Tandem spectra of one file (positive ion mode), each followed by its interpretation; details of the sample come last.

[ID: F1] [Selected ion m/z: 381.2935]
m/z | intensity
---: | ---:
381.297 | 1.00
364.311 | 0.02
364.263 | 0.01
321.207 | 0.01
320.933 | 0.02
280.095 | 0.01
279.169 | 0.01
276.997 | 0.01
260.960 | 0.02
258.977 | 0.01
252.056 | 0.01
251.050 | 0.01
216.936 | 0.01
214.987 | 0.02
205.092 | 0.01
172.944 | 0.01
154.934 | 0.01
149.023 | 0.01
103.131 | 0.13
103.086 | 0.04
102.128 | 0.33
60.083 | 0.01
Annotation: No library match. No formula scored well. Low-mass fragments fit 103.086 C4H11N2O+, 102.128 C6H16N+. tR 214 s.

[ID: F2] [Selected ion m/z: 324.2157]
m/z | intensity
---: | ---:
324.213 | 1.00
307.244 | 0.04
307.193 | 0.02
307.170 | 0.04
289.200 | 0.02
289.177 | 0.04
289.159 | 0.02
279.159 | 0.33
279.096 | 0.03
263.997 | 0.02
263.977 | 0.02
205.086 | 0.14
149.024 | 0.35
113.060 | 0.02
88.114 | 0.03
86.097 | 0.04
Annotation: Tentative composition C18H30NO4+. The call may need more than this one scan. tR 265 s.
Assigned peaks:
  m/z 113.060 C6H9O2+
  m/z 149.024 C8H5O3+
  m/z 279.159 C16H23O4+ (loss of C2H7N)
  m/z 324.213 precursor
Structure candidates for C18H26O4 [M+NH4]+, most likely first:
  Dipentyl phthalate, CCCCCOC(=O)c1ccccc1C(=O)OCCCCC 17%
  none of these 83%

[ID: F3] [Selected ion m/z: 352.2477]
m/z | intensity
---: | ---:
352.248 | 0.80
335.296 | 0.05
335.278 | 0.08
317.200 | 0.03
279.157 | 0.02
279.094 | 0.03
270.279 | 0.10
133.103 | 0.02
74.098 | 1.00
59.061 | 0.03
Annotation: The ion is C20H34NO4+. This scan alone may not settle the call. tR 267 s.
Assigned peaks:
  m/z 74.098 C4H12N+
  m/z 352.248 precursor

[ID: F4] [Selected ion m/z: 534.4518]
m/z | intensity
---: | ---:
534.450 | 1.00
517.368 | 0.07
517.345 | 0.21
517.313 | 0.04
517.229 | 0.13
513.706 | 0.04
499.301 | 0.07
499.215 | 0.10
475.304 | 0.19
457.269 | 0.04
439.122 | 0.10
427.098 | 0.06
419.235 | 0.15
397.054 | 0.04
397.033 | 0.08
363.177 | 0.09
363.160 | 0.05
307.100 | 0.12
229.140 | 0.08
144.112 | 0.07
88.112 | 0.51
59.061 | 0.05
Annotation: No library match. No formula scored well. Low-mass fragments fit 88.112 C5H14N+, 59.061 C2H7N2+. tR 331 s.

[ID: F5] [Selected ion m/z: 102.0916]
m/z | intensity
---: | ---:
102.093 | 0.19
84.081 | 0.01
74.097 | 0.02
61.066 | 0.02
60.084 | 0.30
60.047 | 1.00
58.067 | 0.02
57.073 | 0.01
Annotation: Tentative composition C5H12NO+. tR 387 s.

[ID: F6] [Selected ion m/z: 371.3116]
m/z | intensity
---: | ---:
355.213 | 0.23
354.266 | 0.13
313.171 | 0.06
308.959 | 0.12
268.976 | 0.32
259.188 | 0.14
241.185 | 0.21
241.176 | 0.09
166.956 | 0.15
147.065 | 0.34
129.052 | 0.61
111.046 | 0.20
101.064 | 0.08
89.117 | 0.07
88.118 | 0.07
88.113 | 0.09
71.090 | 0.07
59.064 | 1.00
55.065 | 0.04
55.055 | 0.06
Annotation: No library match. No formula scored well. Low-mass fragments fit 88.113 C5H14N+, 55.055 C4H7+. tR 388 s.

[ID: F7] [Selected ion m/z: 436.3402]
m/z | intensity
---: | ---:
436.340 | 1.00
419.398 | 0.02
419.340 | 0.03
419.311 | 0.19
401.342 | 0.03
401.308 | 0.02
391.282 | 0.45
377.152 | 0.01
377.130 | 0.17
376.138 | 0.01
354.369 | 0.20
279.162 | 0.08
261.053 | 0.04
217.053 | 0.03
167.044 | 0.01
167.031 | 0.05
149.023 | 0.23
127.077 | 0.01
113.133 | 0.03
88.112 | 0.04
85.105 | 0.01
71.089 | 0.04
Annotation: Likely formula C26H42O4 ([M+NH4]+, ion C26H46NO4+). tR 389 s.

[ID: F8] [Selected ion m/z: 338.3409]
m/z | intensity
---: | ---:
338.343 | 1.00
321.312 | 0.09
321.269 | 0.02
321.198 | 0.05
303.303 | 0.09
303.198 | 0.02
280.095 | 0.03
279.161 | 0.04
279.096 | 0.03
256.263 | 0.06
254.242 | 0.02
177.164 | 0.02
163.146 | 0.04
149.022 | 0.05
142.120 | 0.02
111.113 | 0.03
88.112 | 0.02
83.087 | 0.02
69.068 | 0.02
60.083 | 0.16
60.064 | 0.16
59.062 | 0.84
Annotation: Tentative composition C22H44NO+. The call may need more than this one scan. tR 397 s.

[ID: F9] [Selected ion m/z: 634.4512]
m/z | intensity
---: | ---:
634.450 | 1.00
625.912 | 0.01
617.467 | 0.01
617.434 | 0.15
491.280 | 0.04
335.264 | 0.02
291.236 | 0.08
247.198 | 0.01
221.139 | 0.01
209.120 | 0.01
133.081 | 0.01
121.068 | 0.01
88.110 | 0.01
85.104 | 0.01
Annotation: Tentative composition C33H64NO10+. The call may need more than this one scan. tR 401 s.

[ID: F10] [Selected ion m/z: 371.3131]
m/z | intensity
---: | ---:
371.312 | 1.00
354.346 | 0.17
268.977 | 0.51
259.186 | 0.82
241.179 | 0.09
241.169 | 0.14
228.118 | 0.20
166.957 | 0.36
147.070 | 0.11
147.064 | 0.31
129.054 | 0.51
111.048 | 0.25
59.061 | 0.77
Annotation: Tentative composition C22H43O4+. This scan alone may not settle the call. tR 408 s.

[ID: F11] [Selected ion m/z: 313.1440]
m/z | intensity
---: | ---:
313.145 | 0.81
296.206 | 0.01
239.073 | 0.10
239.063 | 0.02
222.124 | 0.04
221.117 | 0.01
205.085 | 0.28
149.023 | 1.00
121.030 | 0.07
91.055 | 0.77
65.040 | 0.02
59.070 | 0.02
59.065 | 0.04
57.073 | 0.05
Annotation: [M+H]+ of C19H20O4; probably Benzyl butyl phthalate, CCCCOC(=O)c1ccccc1C(=O)OCc1ccccc1 or a near isomer. Likely class: Benzene and substituted derivatives. tR 410 s.
Assigned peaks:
  m/z 91.055 C7H7+
  m/z 121.030 C7H5O2+
  m/z 149.023 C8H5O3+
  m/z 205.085 C12H13O3+
  m/z 313.145 precursor
Structure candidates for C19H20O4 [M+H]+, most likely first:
  Benzyl butyl phthalate, CCCCOC(=O)c1ccccc1C(=O)OCc1ccccc1 45%
  none of these 55%

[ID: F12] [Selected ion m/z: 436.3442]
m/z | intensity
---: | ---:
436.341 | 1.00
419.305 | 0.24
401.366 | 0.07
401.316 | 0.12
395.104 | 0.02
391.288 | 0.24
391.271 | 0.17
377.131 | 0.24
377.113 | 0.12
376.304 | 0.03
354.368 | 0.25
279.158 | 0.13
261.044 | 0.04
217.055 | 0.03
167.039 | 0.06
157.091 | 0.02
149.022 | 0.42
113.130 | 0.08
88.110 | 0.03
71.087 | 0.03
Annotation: The ion is C26H46NO4+. This scan alone may not settle the call. tR 411 s.

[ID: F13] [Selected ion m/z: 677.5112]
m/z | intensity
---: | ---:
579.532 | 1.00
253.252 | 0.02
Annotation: Likely formula C37H73O8P ([M+H]+, ion C37H74O8P+). Likely class: Glycerophospholipids. tR 412 s.
Assigned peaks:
  m/z 579.532 C37H71O4+ (loss of H3PO4)

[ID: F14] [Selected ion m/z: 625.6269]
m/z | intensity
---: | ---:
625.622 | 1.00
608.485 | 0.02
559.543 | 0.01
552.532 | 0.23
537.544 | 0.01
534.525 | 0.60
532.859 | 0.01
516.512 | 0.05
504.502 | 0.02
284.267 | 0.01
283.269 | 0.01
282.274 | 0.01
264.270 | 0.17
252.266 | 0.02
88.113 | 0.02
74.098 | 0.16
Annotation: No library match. Tentative formulas, best first: C39H81N2O3+ (32% of fragment height). tR 426 s.

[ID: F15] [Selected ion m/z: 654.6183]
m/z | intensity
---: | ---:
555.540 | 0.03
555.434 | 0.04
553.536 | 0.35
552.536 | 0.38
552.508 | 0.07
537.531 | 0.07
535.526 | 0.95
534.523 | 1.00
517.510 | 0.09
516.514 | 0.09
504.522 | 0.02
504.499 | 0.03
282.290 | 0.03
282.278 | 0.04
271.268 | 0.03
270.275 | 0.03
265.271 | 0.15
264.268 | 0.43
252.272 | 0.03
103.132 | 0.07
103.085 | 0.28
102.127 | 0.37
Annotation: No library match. Tentative formulas, best first: C44H80NO2+ (62% of fragment height). Under C44H80NO2+: fragment formulas: 553.536 C39H69O+, 535.526 C39H67+, 534.523 C35H68NO2+, 516.514 C35H66NO+, 282.278 C18H36NO+, 264.268 C18H34N+. tR 427 s.

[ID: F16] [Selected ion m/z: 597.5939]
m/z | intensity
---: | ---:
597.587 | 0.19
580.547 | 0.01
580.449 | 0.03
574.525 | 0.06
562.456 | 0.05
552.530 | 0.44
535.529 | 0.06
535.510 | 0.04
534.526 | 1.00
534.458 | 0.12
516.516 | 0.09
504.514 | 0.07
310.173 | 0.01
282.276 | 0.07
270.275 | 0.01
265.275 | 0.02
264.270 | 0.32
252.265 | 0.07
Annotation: Likely the lipid Cer 37:1;O2 (C37H73NO3, [M+NH4]+). tR 429 s.
Assigned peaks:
  m/z 264.270 C18H34N+
  m/z 504.514 C34H66NO+ (loss of C3H11NO2)
  m/z 516.516 C35H66NO+ (loss of C2H11NO2)
  m/z 534.526 C35H68NO2+ (loss of C2H9NO)
  m/z 552.530 C35H70NO3+ (loss of C2H7N)
  m/z 597.587 precursor

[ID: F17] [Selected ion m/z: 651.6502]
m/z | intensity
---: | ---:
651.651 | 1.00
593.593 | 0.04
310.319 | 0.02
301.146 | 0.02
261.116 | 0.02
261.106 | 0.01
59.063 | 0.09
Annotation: Likely inorganic or metal-containing ion. This scan alone may not settle the call. tR 494 s.

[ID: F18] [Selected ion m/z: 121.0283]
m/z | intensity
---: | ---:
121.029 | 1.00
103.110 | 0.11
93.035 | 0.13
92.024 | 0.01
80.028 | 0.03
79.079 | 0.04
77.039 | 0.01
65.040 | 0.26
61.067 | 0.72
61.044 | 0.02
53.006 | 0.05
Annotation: The ion is C7H5O2+. tR 495 s.

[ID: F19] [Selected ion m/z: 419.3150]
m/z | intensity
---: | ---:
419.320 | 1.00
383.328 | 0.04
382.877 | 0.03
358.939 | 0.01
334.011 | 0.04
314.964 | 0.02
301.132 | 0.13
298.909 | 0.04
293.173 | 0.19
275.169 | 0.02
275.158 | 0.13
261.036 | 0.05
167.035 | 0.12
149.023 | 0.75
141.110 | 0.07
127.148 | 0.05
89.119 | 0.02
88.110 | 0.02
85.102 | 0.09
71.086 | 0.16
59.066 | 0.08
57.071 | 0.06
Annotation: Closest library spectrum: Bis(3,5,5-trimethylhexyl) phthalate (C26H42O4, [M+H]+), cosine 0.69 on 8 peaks; too weak to name it. Tentative formulas, best first: C26H43O4+ (46% of fragment height). Low-mass fragments fit 127.148 C9H19+, 85.102 C6H13+, 71.086 C5H11+. tR 496 s.

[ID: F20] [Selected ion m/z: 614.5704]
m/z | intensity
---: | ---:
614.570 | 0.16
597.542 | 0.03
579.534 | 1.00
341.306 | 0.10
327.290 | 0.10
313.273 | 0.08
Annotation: Tentative composition C37H76NO5+. tR 503 s.
Assigned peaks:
  m/z 313.273 C19H37O3+
  m/z 327.290 C20H39O3+
  m/z 341.306 C21H41O3+
  m/z 579.534 C37H71O4+ (loss of H2O + NH3)
  m/z 614.570 precursor

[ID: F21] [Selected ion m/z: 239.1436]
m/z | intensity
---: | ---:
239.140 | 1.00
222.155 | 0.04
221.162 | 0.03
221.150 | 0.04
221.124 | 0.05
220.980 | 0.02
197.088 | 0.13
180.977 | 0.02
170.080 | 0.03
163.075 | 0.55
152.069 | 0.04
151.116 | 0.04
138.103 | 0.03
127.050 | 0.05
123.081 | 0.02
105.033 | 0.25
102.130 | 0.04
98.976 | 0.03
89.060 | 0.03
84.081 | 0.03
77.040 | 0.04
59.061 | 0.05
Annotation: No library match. No formula scored well. Low-mass fragments fit 89.060 C4H9O2+, 77.040 C6H5+, 59.061 C2H7N2+. tR 521 s.

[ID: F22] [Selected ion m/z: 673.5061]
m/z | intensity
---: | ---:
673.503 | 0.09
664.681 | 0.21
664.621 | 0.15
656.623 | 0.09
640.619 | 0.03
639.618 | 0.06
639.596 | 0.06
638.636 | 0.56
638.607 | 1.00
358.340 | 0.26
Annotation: Likely inorganic or metal-containing ion. tR 555 s.

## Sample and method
Method: positive mode
Material: lipid standards
Run type: standard
Study: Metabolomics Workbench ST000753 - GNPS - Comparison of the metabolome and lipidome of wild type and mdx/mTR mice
